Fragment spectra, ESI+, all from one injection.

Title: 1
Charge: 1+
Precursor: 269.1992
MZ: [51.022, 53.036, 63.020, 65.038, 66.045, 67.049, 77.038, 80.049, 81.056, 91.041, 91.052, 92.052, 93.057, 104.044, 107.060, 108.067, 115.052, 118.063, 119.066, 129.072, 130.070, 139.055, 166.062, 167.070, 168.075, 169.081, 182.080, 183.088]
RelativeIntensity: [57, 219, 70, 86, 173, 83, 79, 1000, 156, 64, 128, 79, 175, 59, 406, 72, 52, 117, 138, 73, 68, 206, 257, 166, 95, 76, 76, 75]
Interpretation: Likely formula C18H24N2 ([M+H]+, ion C18H25N2+). A better scan would help confirm this. Estimated probability 0.93. RT = 109 s.
Fragment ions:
  139.055 C11H7+
  115.052 C9H7+
  107.060 C6H7N2+
  80.049 C5H6N+
  77.038 C6H5+
  65.038 C5H5+
  51.022 C4H3+
Ranked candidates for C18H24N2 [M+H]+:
  6PPD, CC(C)CC(C)Nc1ccc(Nc2ccccc2)cc1 (0.22)
  4-N-hexan-2-yl-1-N-phenylbenzene-1,4-diamine, CCCCC(C)Nc1ccc(Nc2ccccc2)cc1 (0.11)
  something else (0.67)

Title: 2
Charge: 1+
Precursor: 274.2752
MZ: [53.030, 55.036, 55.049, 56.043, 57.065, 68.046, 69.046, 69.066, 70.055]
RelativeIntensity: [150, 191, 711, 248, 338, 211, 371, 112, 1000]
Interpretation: Ion formula C16H36NO2+; adduct and structure open. A better scan would help confirm this. Much of the strong signal is not assigned to this ion. RT = 112 s

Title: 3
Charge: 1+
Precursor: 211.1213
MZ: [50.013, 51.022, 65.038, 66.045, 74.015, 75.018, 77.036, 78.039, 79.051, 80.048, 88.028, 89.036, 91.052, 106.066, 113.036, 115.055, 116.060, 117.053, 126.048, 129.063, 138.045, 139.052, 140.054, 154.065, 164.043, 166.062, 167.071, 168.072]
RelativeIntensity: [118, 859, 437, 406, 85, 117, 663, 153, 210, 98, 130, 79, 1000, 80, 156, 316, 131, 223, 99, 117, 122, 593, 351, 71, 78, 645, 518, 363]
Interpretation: Ion formula C14H15N2+; adduct and structure open. A better scan would help confirm this. Much of the strong signal is not assigned to this ion. RT = 110 s

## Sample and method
Sample origin: Antarctic bacteria
MS platform: Agilent QTOF
Study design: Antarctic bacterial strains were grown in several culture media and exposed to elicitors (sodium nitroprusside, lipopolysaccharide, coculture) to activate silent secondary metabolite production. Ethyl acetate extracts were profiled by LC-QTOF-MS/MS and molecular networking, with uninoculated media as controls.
This injection: medium: ISP4
Study: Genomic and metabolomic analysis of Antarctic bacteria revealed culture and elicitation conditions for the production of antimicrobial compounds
Tags: Metabolome, Antarctic, Bacteria
